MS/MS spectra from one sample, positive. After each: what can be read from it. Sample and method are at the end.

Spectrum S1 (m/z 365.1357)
pk 365.1359 100 <precursor>
pk 212.1181 27 <C13H17NaO+•>
pk 102.0915 21
pk 145.1008 13 <C11H13+>
pk 123.1167 13 <C9H15+>
pk 57.0704 11 <C4H9+>
pk 109.1013 10 <C8H13+>
pk 81.0703 10 <C6H9+>
pk 243.0995 10 <C13H16NaO3+ (C7H6O2 lost)>
pk 95.0855 10 <C7H11+>
pk 121.1011 9 <C9H13+>
pk 119.0853 9 <C9H11+>
pk 95.0494 8 <C6H7O+>
pk 107.0855 7 <C8H11+>
pk 131.0854 7 <C10H11+>
pk 69.0704 7 <C5H9+>
pk 93.0701 7 <C7H9+>
pk 133.1012 6 <C10H13+>
pk 103.0949 6
pk 84.9600 6
pk 147.0800 5 <C10H11O+>
pk 67.0547 5 <C5H7+>
pk 348.2057 5
pk 200.2362 5
pk 185.1329 5 <C14H17+ (C6H5NaO5 lost)>
pk 195.0914 5
pk 71.0861 5 <C5H11+>
pk 159.1168 5 <C12H15+>
Call: Ion C20H22NaO5+, likely [M+Na]+ of C20H22O5; structure open. (p = 0.76). Observed at 1711 s.

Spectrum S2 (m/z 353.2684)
pk 219.1739 100 <C15H23O+ (C6H14O3 lost)>
pk 81.0703 37 <C6H9+>
pk 253.1582 35
pk 95.0859 33 <C7H11+>
pk 261.2204 30
pk 157.0645 24 <C11H9O+ (C10H28O3 lost)>
pk 109.1013 22 <C8H13+>
pk 234.1849 22
pk 67.0548 21 <C5H7+>
pk 121.1013 20 <C9H13+>
pk 135.1168 18 <C10H15+>
pk 123.1168 17 <C9H15+>
pk 93.0702 17 <C7H9+>
pk 107.0857 17 <C8H11+>
pk 149.1320 13 <C11H17+>
pk 267.9279 11
pk 173.1318 11 <C13H17+ (C8H20O4 lost)>
pk 161.1321 10 <C12H17+ (C9H20O4 lost)>
pk 243.2103 9 <C18H27+ (C3H10O4 lost)>
pk 159.1167 9 <C12H15+ (C9H22O4 lost)>
pk 133.1010 9 <C10H13+>
pk 145.1011 9 <C11H13+>
pk 131.0858 8 <C10H11+>
pk 83.0861 7 <C6H11+>
pk 187.1474 7 <C14H19+ (C7H18O4 lost)>
pk 79.0546 7 <C6H7+>
pk 57.0704 7 <C4H9+>
pk 119.0855 7 <C9H11+>
Call: Tentatively the lipid MG 18:3 (C21H36O4, [M+H]+). (p = 0.60). Observed at 1710 s.

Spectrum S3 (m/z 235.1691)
pk 235.1687 100 <precursor>
pk 179.1063 23 <C11H15O2+ (C4H8 lost)>
pk 57.0706 15 <C4H9+ (C11H14O2 lost)>
pk 180.1100 3
pk 131.0014 2
pk 149.0120 1
pk 172.9772 1
pk 123.0438 1 <C7H7O2+ (C8H16 lost)>
pk 213.0109 1
pk 58.0738 1
pk 95.0856 1
pk 154.9664 1
pk 121.1011 1
pk 81.0703 1
pk 93.0699 1
Call: [M+H]+ of C15H22O2; a weak lead is 3,5-Ditert-butyl-4-hydroxybenzaldehyde, CC(C)(C)c1cc(C=O)cc(C(C)(C)C)c1O or something close to it. (p = 0.57). Observed at 1710 s.
Chance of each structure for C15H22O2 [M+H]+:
- 3,5-Ditert-butyl-4-hydroxybenzaldehyde, CC(C)(C)c1cc(C=O)cc(C(C)(C)C)c1O: 0.43
- 3,5-Di-tert-butylsalicylaldehyde, CC(C)(C)c1cc(C=O)c(O)c(C(C)(C)C)c1: 0.06
- not listed: 0.51

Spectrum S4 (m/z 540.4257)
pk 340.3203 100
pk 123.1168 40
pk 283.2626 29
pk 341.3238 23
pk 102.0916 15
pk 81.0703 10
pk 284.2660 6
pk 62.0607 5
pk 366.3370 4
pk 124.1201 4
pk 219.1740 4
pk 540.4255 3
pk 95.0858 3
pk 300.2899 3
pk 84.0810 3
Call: Ion C31H58NO6+, likely [M+H]+ of C31H57NO6; structure open. Observed at 1711 s.

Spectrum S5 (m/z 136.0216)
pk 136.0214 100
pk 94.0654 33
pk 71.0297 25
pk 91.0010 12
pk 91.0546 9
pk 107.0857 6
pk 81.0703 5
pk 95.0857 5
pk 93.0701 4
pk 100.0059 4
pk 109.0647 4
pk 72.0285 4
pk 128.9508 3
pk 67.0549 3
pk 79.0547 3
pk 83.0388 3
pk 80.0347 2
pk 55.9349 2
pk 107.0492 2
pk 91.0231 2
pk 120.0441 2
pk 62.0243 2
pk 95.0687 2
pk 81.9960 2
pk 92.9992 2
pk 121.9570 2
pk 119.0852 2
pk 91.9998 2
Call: Tentative composition C7H6NS+. This spectrum alone may not be enough to confirm it. Observed at 1709 s.

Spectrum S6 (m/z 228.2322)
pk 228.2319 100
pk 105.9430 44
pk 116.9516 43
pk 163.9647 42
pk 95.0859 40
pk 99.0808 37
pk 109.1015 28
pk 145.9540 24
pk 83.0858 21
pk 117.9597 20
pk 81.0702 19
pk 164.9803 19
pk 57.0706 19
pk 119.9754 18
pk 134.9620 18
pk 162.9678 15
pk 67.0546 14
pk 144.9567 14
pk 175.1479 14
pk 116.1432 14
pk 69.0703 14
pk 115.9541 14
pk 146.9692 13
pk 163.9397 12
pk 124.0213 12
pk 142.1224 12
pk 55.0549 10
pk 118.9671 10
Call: Tentative composition C14H30NO+. This spectrum alone may not be enough to confirm it. Observed at 1708 s.

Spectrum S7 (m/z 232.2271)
pk 128.1432 100 <C8H18N+ (C5H12O2 lost)>
pk 186.1851 92 <C11H24NO+ (C2H6O lost)>
pk 100.1124 68 <C6H14N+ (C7H16O2 lost)>
pk 105.0338 66
pk 172.1690 46 <C10H22NO+ (C3H8O lost)>
pk 149.9520 32
pk 232.2268 30 <precursor>
pk 105.9633 29
pk 197.0117 28
pk 174.1275 26
pk 107.9599 22
pk 114.1277 22 <C7H16N+ (C6H14O2 lost)>
pk 230.2110 21
pk 58.0657 19 <C3H8N+ (C10H22O2 lost)>
pk 215.0885 19
pk 86.0967 18 <C5H12N+ (C8H18O2 lost)>
pk 151.9494 17
pk 208.9549 16
pk 95.0858 14 <C7H11+ (C6H19NO2 lost)>
pk 81.0702 12 <C6H9+ (C7H21NO2 lost)>
pk 210.9506 12
pk 107.0858 12 <C8H11+ (C5H19NO2 lost)>
pk 167.9624 11
pk 173.1324 11
pk 83.0860 10 <C6H11+ (C7H19NO2 lost)>
pk 187.1882 10
pk 91.0546 10
pk 57.0705 10 <C4H9+ (C9H21NO2 lost)>
Call: Tentative composition C13H30NO2+. (p = 0.79). Observed at 1709 s.

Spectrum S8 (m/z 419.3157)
pk 71.0861 100 <C5H11+>
pk 149.0232 71 <C8H5O3+>
pk 57.0706 51 <C4H9+>
pk 85.1016 50 <C6H13+>
pk 81.0702 17 <C6H9+>
pk 106.0649 15
pk 155.0101 14
pk 212.1176 11
pk 95.0857 11 <C7H11+>
pk 109.1011 10 <C8H13+>
pk 83.0858 10 <C6H11+>
pk 123.1170 10 <C9H15+>
pk 340.3188 9
pk 67.0545 8 <C5H7+>
pk 150.0264 8
pk 202.1071 7
pk 121.1007 7 <C9H13+>
pk 72.0893 7
pk 71.0498 6 <C4H7O+>
pk 107.0858 6 <C8H11+>
pk 102.0920 5
pk 87.8787 5
pk 242.9028 5
pk 137.1329 5 <C10H17+>
pk 86.1051 5
pk 96.0468 5
Call: [M+H]+ of C26H42O4; a weak lead is Diisononyl phthalate, CC(C)CCCCCCOC(=O)c1ccccc1C(=O)OCCCCCCC(C)C or something close to it. (p = 0.59). Observed at 1709 s.
Chance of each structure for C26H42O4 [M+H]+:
- Diisononyl phthalate, CC(C)CCCCCCOC(=O)c1ccccc1C(=O)OCCCCCCC(C)C: 0.59
- Bis(3,5,5-trimethylhexyl) phthalate, CC(CCOC(=O)c1ccccc1C(=O)OCCC(C)CC(C)(C)C)CC(C)(C)C: 0.04
- not listed: 0.37

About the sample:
Source: Nelumbo nucifera
MS platform: Q Exactive
Study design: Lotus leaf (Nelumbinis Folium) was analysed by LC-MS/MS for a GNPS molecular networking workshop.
Method: Q Exactive
Material: leaf
Dataset: Workshop molecular network
